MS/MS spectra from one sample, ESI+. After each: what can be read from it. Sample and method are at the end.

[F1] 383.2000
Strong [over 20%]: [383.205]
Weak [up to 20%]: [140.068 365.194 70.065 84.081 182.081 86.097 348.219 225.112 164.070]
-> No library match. No formula scored well. Low-mass fragments fit 86.097 C5H12N+, 84.081 C5H10N+, 70.065 C4H8N+. Elutes at 2.9 min.

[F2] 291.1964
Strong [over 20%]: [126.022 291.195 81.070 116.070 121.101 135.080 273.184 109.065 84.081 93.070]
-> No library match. No formula scored well. Low-mass fragments fit 93.070 C7H9+, 84.081 C5H10N+, 81.070 C6H9+. Elutes at 2.7 min.

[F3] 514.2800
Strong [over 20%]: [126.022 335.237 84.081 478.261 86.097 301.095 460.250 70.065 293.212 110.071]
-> Likely formula C26H43NO7S ([M+H]+, ion C26H44NO7S+). (p = 0.87). Elutes at 3.0 min.
Ranked candidates for C26H43NO7S [M+H]+: CC(CCC(=O)NCCS(=O)(=O)O)C1CCC2C3C(=O)C(O)C4CC(O)CCC4(C)C3CCC12C (in silico), p=6% | 7-oxo-taurodeoxycholate, CC(CCC(=O)NCCS(=O)(=O)O)C1CCC2C3C(=O)CC4CC(O)CCC4(C)C3CC(O)C12C, p=6% | other, p=88%
Annotated peaks: 478.261: C26H40NO5S+ (2 H2O lost) | 460.250: C26H38NO4S+ (3 H2O lost) | 335.237: C24H31O+ | 293.212: C18H29O3+ | 126.022: C2H8NO3S+ | 86.097: C5H12N+ | 84.081: C5H10N+ | 70.065: C4H8N+

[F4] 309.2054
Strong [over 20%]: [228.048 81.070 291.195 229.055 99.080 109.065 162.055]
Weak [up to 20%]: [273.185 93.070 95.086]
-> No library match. No formula scored well. Neutral losses: H2O to 291.195, 2 H2O to 273.185. Low-mass fragments fit 95.086 C7H11+, 93.070 C7H9+, 81.070 C6H9+. Elutes at 2.7 min.

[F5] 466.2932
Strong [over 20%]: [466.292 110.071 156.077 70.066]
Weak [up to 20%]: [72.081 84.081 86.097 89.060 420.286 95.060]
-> Tentative composition C24H40N3O6+. (p = 0.53). Elutes at 2.9 min.
Annotated peaks: 466.292: C24H40N3O6+ (precursor) | 420.286: C23H38N3O4+ (CH2O2 lost) | 156.077: C6H10N3O2+ | 110.071: C5H8N3+ | 95.060: C5H7N2+ | 86.097: C5H12N+ | 84.081: C5H10N+ | 72.081: C4H10N+ | 70.066: C4H8N+

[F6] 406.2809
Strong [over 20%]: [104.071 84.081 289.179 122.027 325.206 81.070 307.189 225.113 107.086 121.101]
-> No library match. Candidate ion formulas, none certain: C20H40NO7+, score 0.32. Low-mass fragments fit 107.086 C8H11+, 104.071 C4H10NO2+, 84.081 C5H10N+, 81.070 C6H9+. Elutes at 3.0 min.

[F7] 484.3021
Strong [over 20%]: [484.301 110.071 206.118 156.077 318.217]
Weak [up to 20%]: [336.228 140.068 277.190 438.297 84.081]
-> Likely formula C24H41N3O7 ([M+H]+, ion C24H42N3O7+). Likely class: Carboxylic acids and derivatives. This scan alone may not settle the call. (p = 0.72). Elutes at 2.8 min.
Annotated peaks: 484.301: C24H42N3O7+ (precursor) | 438.297: C23H40N3O5+ (CH2O2 lost) | 336.228: C18H30N3O3+ | 318.217: C18H28N3O2+ | 277.190: C16H25N2O2+ | 206.118: C12H16NO2+ | 156.077: C6H10N3O2+ | 110.071: C5H8N3+ | 84.081: C5H10N+

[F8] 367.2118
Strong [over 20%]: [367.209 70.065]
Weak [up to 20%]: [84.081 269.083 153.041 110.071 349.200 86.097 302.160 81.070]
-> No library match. No formula scored well. Neutral losses: H2O to 349.200. Low-mass fragments fit 86.097 C5H12N+, 84.081 C5H10N+, 81.070 C6H9+, 70.065 C4H8N+. Elutes at 2.7 min.

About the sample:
Organism: Mus musculus
Instrument: Q Exactive
Preparation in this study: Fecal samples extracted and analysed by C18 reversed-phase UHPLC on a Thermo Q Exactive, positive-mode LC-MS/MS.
This injection: method: C18 RP UHPLC, Q Exactive, positive mode; strain: C57BL/6N; latitude and longitude as deposited: 42.06 N, 87.67 W; treatment: control (no sleep disruption); medium: regular chow diet; material: feces; time: before sleep disruption
Data set: ONR MouseStudy
